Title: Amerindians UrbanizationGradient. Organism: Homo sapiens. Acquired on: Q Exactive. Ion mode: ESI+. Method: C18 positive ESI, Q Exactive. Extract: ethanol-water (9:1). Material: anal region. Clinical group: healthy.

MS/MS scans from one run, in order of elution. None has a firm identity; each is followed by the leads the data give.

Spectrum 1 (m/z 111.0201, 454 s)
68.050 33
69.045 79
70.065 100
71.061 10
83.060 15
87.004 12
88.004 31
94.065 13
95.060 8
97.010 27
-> No annotation.

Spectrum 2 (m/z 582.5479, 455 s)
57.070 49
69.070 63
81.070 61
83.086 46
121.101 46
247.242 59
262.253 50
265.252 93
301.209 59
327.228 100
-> Ion formula C36H72NO4+; adduct and structure open. Class: Fatty Acyls.
Annotated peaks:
- 57.070 C4H9+
- 69.070 C5H9+
- 81.070 C6H9+
- 83.086 C6H11+
- 247.242 C18H31+
- 262.253 C18H32N+
- 265.252 C18H33O+

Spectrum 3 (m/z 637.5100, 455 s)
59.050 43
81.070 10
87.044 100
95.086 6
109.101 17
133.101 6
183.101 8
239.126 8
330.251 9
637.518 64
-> Low-mass fragments fit 109.101 C8H13+, 95.086 C7H11+, 87.044 C4H7O2+, 81.070 C6H9+, 59.050 C3H7O+.

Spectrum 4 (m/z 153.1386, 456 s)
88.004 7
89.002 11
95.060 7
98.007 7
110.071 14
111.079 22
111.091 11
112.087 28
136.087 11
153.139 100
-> Ion formula C9H17N2+; adduct and structure open. This scan alone may not settle the call.

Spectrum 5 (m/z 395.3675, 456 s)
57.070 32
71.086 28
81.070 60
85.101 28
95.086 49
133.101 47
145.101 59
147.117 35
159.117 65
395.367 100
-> Ion C29H47+, likely [M+H-2H2O]+ of C29H50O2; structure open. Class: Steroids and steroid derivatives.
Annotated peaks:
- 57.070 C4H9+
- 71.086 C5H11+
- 81.070 C6H9+
- 85.101 C6H13+
- 95.086 C7H11+
- 145.101 C11H13+
- 147.117 C11H15+
- 159.117 C12H15+
- 395.367 C29H47+ (precursor)

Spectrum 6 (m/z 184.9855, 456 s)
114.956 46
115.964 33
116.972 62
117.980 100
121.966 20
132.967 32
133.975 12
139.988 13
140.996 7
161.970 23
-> Reads as inorganic or metal-containing ion.

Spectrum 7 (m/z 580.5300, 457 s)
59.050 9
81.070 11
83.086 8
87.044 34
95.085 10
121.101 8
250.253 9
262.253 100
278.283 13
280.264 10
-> Ion C36H70NO4+, likely [M+H]+ of C36H69NO4; structure open. Class: Fatty Acyls.
Annotated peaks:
- 59.050 C3H7O+
- 81.070 C6H9+
- 83.086 C6H11+
- 87.044 C4H7O2+
- 95.085 C7H11+
- 250.253 C17H32N+
- 262.253 C18H32N+
- 278.283 C19H36N+
- 280.264 C18H34NO+

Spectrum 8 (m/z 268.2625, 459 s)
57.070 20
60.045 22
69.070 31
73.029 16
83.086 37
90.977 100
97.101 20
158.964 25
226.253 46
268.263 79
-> Ion formula probably C17H34NO+.
Chance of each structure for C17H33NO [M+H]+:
- 0.37 N-[(E)-pentadec-2-enyl]acetamide, CCCCCCCCCCCCC=CCNC(C)=O
- 0.63 other
Annotated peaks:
- 57.070 C4H9+
- 60.045 C2H6NO+
- 69.070 C5H9+
- 83.086 C6H11+
- 97.101 C7H13+
- 226.253 C15H32N+ (C2H2O lost)
- 268.263 C17H34NO+ (precursor)

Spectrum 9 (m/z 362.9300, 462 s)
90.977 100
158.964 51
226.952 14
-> Probably not a sample metabolite as such: salt cluster ion, C2H9O10SNa6+.

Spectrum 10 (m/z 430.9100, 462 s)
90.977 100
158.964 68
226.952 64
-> Reads as inorganic or metal-containing ion.

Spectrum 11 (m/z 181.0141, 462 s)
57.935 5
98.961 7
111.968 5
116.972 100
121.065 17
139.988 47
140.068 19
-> Reads as inorganic or metal-containing ion.

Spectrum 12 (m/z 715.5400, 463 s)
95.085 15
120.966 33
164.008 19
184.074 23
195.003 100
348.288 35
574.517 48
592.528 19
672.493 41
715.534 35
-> Ion formula probably C37H77N2NaO7P+. This scan alone may not settle the call.
Annotated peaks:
- 95.085 C7H11+
- 164.008 C2H8NNaO4P+
- 348.288 C20H39NNaO2+
- 574.517 C35H69NNaO3+
- 592.528 C35H71NNaO4+
- 672.493 C35H72NNaO7P+ (C2H5N lost)
- 715.534 C37H77N2NaO7P+ (precursor)

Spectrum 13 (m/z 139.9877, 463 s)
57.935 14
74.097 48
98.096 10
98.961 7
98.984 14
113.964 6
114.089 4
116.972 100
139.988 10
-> Reads as inorganic or metal-containing ion. This scan alone may not settle the call.

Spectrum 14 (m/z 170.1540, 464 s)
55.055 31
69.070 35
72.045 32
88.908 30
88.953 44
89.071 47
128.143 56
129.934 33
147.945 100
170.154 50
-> Ion C10H20NO+, likely [M+H]+ of C10H19NO; structure open.
Annotated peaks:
- 55.055 C4H7+
- 69.070 C5H9+
- 72.045 C3H6NO+ (C7H14 lost)
- 128.143 C8H18N+ (C2H2O lost)
- 170.154 C10H20NO+ (precursor)

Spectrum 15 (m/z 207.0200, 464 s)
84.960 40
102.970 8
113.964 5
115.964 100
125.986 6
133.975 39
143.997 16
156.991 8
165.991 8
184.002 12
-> Reads as inorganic or metal-containing ion.

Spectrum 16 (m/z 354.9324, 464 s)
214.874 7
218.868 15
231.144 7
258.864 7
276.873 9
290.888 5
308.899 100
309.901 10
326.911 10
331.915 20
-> Reads as inorganic or metal-containing ion.

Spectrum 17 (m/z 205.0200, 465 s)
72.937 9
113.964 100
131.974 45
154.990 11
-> Reads as inorganic or metal-containing ion.

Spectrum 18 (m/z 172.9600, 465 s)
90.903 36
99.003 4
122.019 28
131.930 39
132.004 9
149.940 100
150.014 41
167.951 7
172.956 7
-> Reads as inorganic or metal-containing ion.

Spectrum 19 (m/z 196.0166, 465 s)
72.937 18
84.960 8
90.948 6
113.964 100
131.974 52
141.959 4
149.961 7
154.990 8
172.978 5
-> Reads as inorganic or metal-containing ion.

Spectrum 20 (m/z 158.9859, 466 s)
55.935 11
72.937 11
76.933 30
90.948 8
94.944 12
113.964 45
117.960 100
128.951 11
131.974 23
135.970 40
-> Probably not a sample metabolite as such: chromium adduct ion, CrC2H7N2O3+.

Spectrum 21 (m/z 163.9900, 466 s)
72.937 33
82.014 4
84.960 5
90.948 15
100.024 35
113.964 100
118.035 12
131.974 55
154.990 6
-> Reads as inorganic or metal-containing ion.

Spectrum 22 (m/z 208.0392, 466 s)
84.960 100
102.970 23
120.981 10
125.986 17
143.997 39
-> Probably not a sample metabolite as such: calcium adduct ion, CaC7H10N3O2+.

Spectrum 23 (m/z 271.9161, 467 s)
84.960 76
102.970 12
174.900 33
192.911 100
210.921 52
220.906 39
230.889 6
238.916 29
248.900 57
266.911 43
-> Reads as inorganic or metal-containing ion.

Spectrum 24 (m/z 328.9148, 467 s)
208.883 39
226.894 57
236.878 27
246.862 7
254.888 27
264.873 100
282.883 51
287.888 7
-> Reads as inorganic or metal-containing ion.

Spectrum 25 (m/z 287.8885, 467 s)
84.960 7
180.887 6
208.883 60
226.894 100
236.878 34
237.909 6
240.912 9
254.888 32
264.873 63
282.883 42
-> Reads as inorganic or metal-containing ion.

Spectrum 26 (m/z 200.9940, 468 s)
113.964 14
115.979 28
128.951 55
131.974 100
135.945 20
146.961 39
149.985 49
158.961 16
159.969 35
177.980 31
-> Reads as inorganic or metal-containing ion.

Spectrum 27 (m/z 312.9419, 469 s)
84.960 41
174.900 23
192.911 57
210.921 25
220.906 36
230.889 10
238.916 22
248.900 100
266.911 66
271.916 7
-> Reads as inorganic or metal-containing ion.

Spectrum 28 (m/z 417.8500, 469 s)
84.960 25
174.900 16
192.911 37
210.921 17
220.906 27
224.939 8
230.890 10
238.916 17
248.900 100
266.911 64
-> Reads as inorganic or metal-containing ion.

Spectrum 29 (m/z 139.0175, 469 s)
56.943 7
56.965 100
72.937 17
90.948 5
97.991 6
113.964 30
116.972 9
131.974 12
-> Reads as inorganic or metal-containing ion.

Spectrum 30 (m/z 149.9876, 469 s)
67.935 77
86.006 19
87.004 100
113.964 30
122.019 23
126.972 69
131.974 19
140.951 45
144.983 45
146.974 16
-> Reads as inorganic or metal-containing ion.
